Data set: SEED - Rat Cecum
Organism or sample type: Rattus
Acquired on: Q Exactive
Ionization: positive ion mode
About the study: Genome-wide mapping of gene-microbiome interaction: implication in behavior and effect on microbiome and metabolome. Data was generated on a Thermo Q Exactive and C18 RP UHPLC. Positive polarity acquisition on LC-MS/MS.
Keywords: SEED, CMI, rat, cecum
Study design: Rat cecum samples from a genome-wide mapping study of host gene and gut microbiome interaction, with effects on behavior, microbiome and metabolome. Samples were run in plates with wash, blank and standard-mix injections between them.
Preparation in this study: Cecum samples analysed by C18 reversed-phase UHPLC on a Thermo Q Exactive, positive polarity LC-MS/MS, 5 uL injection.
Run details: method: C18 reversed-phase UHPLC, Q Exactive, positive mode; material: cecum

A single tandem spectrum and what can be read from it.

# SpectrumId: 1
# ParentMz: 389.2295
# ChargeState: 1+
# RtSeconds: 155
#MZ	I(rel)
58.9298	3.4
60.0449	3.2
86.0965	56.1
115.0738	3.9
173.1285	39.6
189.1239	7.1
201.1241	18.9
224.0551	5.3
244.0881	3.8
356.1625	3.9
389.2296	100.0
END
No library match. Formula: undetermined. Low-mass fragments fit 173.1285 C8H17N2O2+, 86.0965 C5H12N+, 60.0449 C2H6NO+.
